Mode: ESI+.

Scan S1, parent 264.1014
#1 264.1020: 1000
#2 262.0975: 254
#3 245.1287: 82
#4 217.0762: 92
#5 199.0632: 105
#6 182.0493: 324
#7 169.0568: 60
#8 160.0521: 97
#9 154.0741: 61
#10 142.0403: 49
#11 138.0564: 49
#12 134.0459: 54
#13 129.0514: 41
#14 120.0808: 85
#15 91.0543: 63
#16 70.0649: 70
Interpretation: Fragments with one fitting formula: 138.0564 C7H8NO2+, 120.0808 C8H10N+, 91.0543 C7H7+, 70.0649 C4H8N+. Formula: undetermined. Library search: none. Observed at 278 s.

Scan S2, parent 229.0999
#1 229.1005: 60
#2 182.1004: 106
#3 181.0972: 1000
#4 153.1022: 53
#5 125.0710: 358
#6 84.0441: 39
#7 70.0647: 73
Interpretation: Tentatively cyclo(methionylpropyl), CSCCC1NC(=O)C2CCCN2C1=O or a related isomer (C10H16N2O2S, [M+H]+). (p = 0.60). Observed at 166 s.
Chance of each structure for C10H16N2O2S [M+H]+: cyclo(methionylpropyl), CSCCC1NC(=O)C2CCCN2C1=O: 60%; none of these: 40%
Assigned peaks: 229.1005 precursor; 181.0972 C9H13N2O2+ (loss of CH4S); 153.1022 C8H13N2O+ (loss of C2H4OS); 125.0710 C6H9N2O+; 70.0647 C4H8N+

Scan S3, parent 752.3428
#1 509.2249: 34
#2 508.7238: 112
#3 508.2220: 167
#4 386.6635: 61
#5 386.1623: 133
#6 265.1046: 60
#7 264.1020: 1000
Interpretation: C35H51N7NaO8S+; most likely C35H51N7O8S as [M+Na]+. No structure assigned. This ion alone may not settle the call. (p = 0.78). Observed at 277 s.

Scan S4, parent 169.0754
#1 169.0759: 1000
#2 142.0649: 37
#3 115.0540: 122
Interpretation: Tentatively Norharman, c1ccc2c(c1)[nH]c1cnccc12 (C11H8N2, [M+H]+). Likely class: Indoles and derivatives. (p = 0.54). Observed at 215 s.
Chance of each structure for C11H8N2 [M+H]+: Norharman, c1ccc2c(c1)[nH]c1cnccc12: 54%; 5-Carboline, c1ccc2c(c1)[nH]c1ccncc12: 4%; none of these: 42%
Assigned peaks: 169.0759 precursor; 142.0649 C10H8N+ (loss of HCN); 115.0540 C9H7+ (loss of C2H2N2)

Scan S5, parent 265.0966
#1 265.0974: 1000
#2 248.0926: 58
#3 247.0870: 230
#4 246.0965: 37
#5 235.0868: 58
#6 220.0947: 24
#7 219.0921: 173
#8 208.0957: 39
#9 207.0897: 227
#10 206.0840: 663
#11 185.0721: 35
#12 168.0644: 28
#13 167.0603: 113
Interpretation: [M+H]+ of C16H12N2O2, probably Perlolyrine, OCc1ccc(-c2nccc3c2[nH]c2ccccc23)o1. (p = 0.74). Observed at 322 s.
Chance of each structure for C16H12N2O2 [M+H]+: Perlolyrine, OCc1ccc(-c2nccc3c2[nH]c2ccccc23)o1: 74%; none of these: 26%
Assigned peaks: 265.0974 precursor; 247.0870 C16H11N2O+ (loss of H2O); 235.0868 C15H11N2O+ (loss of CH2O); 219.0921 C15H11N2+ (loss of CH2O2); 185.0721 C11H9N2O+ (loss of C5H4O); 167.0603 C11H7N2+ (piece *c1nccc2c1[nH]c1ccccc12)

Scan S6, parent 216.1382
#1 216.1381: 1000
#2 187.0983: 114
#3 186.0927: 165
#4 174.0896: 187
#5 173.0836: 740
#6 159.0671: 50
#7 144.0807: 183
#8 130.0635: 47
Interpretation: Tentatively 2-butyl-3-methyl-1H-quinolin-4-one, CCCCc1[nH]c2ccccc2c(=O)c1C or a related isomer (C14H17NO, [M+H]+). Likely class: Quinolines and derivatives. (p = 0.52). Observed at 392 s.
Chance of each structure for C14H17NO [M+H]+: 2-butyl-3-methyl-1H-quinolin-4-one, CCCCc1[nH]c2ccccc2c(=O)c1C: 43%; none of these: 57%
Assigned peaks: 216.1381 precursor; 186.0927 C12H12NO+ (loss of C2H6); 144.0807 C10H10N+ (loss of C4H8O)

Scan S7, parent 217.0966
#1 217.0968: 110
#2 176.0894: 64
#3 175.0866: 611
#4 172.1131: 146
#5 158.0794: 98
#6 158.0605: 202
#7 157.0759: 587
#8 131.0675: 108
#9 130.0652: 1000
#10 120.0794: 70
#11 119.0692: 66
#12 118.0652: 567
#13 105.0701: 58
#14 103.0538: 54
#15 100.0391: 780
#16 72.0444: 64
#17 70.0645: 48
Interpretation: [M+H]+ of C12H12N2O2, probably N-Acetyl-beta-oxotryptamine, CC(=O)NCC(=O)c1c[nH]c2ccccc12. Likely class: Indoles and derivatives. (p = 0.71). Observed at 272 s.
Chance of each structure for C12H12N2O2 [M+H]+: N-Acetyl-beta-oxotryptamine, CC(=O)NCC(=O)c1c[nH]c2ccccc12: 71%; N-[(1S)-1-(1H-indol-3-yl)-2-oxoethyl]acetamide, CC(=O)NC(C=O)c1c[nH]c2ccccc12: 4%; none of these: 25%
Assigned peaks: 217.0968 precursor; 175.0866 C10H11N2O+ (loss of C2H2O); 158.0605 C10H8NO+ (piece *CC(=O)c1c[nH]c2ccccc12); 157.0759 C10H9N2+ (loss of C2H4O2); 130.0652 C9H8N+ indolylmethyl (quinolinium); 118.0652 C8H8N+ (piece *c1c[nH]c2ccccc12); 105.0701 C8H9+; 103.0538 C8H7+; 100.0391 C4H6NO2+ (piece *C(=O)CNC(C)=O); 72.0444 C3H6NO+; 70.0645 C4H8N+

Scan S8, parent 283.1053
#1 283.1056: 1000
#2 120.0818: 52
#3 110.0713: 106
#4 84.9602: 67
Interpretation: Likely cyclo(tyrosyl-prolyl), O=C1NC(Cc2ccc(O)cc2)C(=O)N2CCCC12 or a close isomer (C14H16N2O3, [M+Na]+). Likely class: Carboxylic acids and derivatives. This ion alone may not settle the call. (p = 0.81). Observed at 63 s.
Assigned peaks: 283.1056 precursor; 120.0818 C8H10N+

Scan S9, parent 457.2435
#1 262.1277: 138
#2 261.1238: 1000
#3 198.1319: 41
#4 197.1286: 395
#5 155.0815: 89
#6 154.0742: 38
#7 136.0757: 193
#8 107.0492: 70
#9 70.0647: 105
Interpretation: Tentatively Mabetailiamide, CC(C)C1NC(=O)C2CCCN2C(=O)C(Cc2ccc(O)cc2)NC(=O)C2CCCN2C1=O or a related isomer (C24H32N4O5, [M+H]+). Likely class: Carboxylic acids and derivatives. (p = 0.60). Observed at 105 s.
Chance of each structure for C24H32N4O5 [M+H]+: Mabetailiamide, CC(C)C1NC(=O)C2CCCN2C(=O)C(Cc2ccc(O)cc2)NC(=O)C2CCCN2C1=O: 60%; none of these: 40%
Assigned peaks: 261.1238 C14H17N2O3+; 197.1286 C10H17N2O2+; 155.0815 C7H11N2O2+; 136.0757 C8H10NO+; 107.0492 C7H7O+; 70.0647 C4H8N+

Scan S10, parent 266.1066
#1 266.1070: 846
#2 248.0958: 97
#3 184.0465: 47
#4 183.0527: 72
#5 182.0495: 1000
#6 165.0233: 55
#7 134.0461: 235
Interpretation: [M+H]+ of C11H15N5OS, probably CSc1nc(NCC=C(C)CO)c2[nH]cnc2n1. Likely class: Imidazopyrimidines. (p = 0.73). Observed at 289 s.
Chance of each structure for C11H15N5OS [M+H]+: CSc1nc(NCC=C(C)CO)c2[nH]cnc2n1: 73%; none of these: 27%
Assigned peaks: 266.1070 precursor; 248.0958 C11H14N5S+ (loss of H2O); 182.0495 C6H8N5S+ (piece *Nc1nc(SC)nc2nc[nH]c12); 165.0233 C6H5N4S+ (piece *c1nc(SC)nc2nc[nH]c12); 134.0461 C5H4N5+

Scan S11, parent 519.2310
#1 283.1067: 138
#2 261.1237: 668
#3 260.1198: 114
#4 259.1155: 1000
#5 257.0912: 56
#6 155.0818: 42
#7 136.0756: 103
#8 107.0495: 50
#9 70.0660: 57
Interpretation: Best ion formula, uncertain: C21H35N4O11+. This scan alone may not settle the call. (p = 0.77). Observed at 71 s.
Assigned peaks: 283.1067 C16H15N2O3+; 261.1237 C14H17N2O3+; 259.1155 C7H19N2O8+; 257.0912 C14H13N2O3+; 155.0818 C7H11N2O2+; 136.0756 C8H10NO+; 107.0495 C7H7O+; 70.0660 C4H8N+

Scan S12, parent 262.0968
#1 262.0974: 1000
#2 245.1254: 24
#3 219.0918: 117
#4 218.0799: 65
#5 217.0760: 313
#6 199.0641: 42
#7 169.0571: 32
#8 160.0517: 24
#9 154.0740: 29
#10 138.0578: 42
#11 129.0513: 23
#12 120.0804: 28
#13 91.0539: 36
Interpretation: C16H12N3O+; most likely C16H11N3O as [M+H]+. No structure assigned. (p = 0.90). Observed at 274 s.
Chance of each structure for C16H11N3O [M+H]+: 10H-indolo[3,2-b]quinoline-11-carboxamide, NC(=O)c1c2ccccc2nc2c1[nH]c1ccccc12: 49%; 5-cyanobenzo[b][1]benzazepine-11-carboxamide, N#CC1=Cc2ccccc2N(C(N)=O)c2ccccc21: 3%; none of these: 48%
Assigned peaks: 262.0974 precursor; 219.0918 C15H11N2+ (loss of HNCO); 217.0760 C15H9N2+ (loss of CH3NO); 160.0517 C8H6N3O+; 91.0539 C7H7+

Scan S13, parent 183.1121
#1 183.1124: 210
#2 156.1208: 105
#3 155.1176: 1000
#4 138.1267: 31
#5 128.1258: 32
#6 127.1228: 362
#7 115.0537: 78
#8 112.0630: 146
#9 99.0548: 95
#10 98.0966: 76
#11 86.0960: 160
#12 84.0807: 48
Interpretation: C9H15N2O2+; most likely C9H14N2O2 as [M+H]+. No structure assigned. (p = 0.78). Observed at 196 s.
Chance of each structure for C9H14N2O2 [M+H]+: Cyclo(dehydroala-Leu), C=C1NC(=O)C(CC(C)C)NC1=O: 25%; Brevibactin B, CC=C1NC(=O)C(C(C)C)NC1=O: 4%; none of these: 71%
Assigned peaks: 183.1124 precursor; 155.1176 C8H15N2O+ (loss of CO); 127.1228 C7H15N2+ (loss of C2O2); 99.0548 C4H7N2O+ (loss of C5H8O); 98.0966 C6H12N+ (loss of C3H3NO2); 86.0960 C5H12N+ (loss of C4H3NO2); 84.0807 C5H10N+ (loss of C4H5NO2)

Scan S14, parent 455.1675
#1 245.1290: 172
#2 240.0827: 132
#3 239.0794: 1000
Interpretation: Best ion formula, uncertain: C24H24N4NaO4+. (p = 0.58). Observed at 272 s.

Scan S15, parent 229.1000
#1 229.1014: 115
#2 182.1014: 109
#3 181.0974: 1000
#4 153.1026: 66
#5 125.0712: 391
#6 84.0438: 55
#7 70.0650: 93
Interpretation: Tentatively cyclo(methionylpropyl), CSCCC1NC(=O)C2CCCN2C1=O or a related isomer (C10H16N2O2S, [M+H]+). (p = 0.60). Observed at 139 s.
Chance of each structure for C10H16N2O2S [M+H]+: cyclo(methionylpropyl), CSCCC1NC(=O)C2CCCN2C1=O: 60%; none of these: 40%
Assigned peaks: 229.1014 precursor; 181.0974 C9H13N2O2+ (loss of CH4S); 153.1026 C8H13N2O+ (loss of C2H4OS); 125.0712 C6H9N2O+; 84.0438 C4H6NO+; 70.0650 C4H8N+

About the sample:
Organism or sample type: Burkholderia
Instrument: impact
Preparation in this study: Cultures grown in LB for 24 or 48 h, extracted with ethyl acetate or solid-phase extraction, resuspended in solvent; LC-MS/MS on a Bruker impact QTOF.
Run details: medium: LB; strain: Burkholderia ambifaria H14274; extract: ethyl acetate; time: 24 h; treatment: untreated control
Title: Burkholderia trimethoprim LB
